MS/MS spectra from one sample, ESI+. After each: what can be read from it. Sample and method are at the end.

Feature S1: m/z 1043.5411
DOMINANT (over 50%): [231.0870 [C10H15O6+]]
MAJOR (20 to 50%): [153.0518]
MINOR (5 to 20%): [154.0581 / 171.0669 / 189.0807 / 203.1798 [C15H23+] / 232.0893 / 403.3357 [C30H43+] / 421.3195 [C22H45O7+] / 421.3590 / 439.3587 [C30H47O2+] / 669.4175 [C36H61O11+] / 687.4587 / 1043.5509 [precursor]]
TRACE (up to 5%): [111.0423 / 201.1571 / 597.3655 [C32H53O10+] / 881.5144 [C43H77O18+] / 1041.4252]
ID: Best ion formula, uncertain: C52H83O21+. Elutes at 4.6 min.

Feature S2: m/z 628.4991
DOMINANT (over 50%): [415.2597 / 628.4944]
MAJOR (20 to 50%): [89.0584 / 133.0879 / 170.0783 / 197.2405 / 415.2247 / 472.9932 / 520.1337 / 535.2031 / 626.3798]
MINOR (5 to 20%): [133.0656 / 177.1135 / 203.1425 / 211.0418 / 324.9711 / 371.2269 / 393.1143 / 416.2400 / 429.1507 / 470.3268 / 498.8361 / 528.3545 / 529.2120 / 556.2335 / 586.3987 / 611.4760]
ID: Best ion formula, uncertain: C32H70NO10+. Much of the strong signal is not assigned to this ion. Elutes at 7.0 min.

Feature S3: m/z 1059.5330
DOMINANT (over 50%): [231.0868 [C10H15O6+]]
MAJOR (20 to 50%): [153.0548 [C8H9O3+]]
MINOR (5 to 20%): [111.0445 [C6H7O2+] / 171.0657 [C8H11O4+] / 233.0914 / 923.2634]
TRACE (up to 5%): [177.1072 / 339.1173 [C27H15+] / 746.4778]
ID: Best ion formula, uncertain: C52H83O22+. This scan alone may not settle the call. Elutes at 4.0 min.

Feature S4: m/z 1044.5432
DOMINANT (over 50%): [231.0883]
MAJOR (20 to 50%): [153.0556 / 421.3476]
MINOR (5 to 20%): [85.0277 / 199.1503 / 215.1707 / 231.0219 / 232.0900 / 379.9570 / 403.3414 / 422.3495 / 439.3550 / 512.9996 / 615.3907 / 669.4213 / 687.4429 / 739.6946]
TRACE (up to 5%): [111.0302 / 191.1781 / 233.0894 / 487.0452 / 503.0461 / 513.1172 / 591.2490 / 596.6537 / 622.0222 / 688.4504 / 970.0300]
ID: Best ion formula, uncertain: C52H83O21+. The selected precursor is its M+1 isotope peak. Elutes at 4.6 min.

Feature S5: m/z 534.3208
DOMINANT (over 50%): [100.0760 [C5H10NO+] / 337.2746 [C21H37O3+] / 534.3232 [precursor]]
MINOR (5 to 20%): [77.0338 / 85.0273 [C4H5O2+] / 100.0543 / 101.0754 / 118.0817 / 142.9998 / 158.9638 / 214.9141 / 215.0137 / 219.2066 / 237.0479 / 272.0931 [C15H14NO4+] / 318.1215 / 337.1106 / 373.9611 / 386.9351 / 414.6775 / 461.0045 / 467.0593 / 476.2132 / 485.4872 / 495.1894 / 516.3100 [C26H47NO7P+] / 529.7862 / 532.3456]
ID: [M+H]+ of C26H48NO8P; a weak lead is CCCCCC=CCC=CCCCCCCCC(=O)OCC(O)COP(=O)(O)OCCNC(=O)CC or something close to it. Class: Glycerophospholipids. Elutes at 5.8 min.
Chance of each structure for C26H48NO8P [M+H]+: CCCCCC=CCC=CCCCCCCCC(=O)OCC(O)COP(=O)(O)OCCNC(=O)CC 0.68; none of these 0.32

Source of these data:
Sample origin: Homo sapiens
MS platform: impact
Preparation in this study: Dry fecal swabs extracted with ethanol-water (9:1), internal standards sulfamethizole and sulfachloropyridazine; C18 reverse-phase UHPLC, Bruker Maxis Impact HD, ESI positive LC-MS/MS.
Material: feces
Clinical group: healthy
Extract: ethanol-water (9:1)
Method: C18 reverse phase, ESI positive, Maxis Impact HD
Time: day 24
Study: Malawi Legume Study
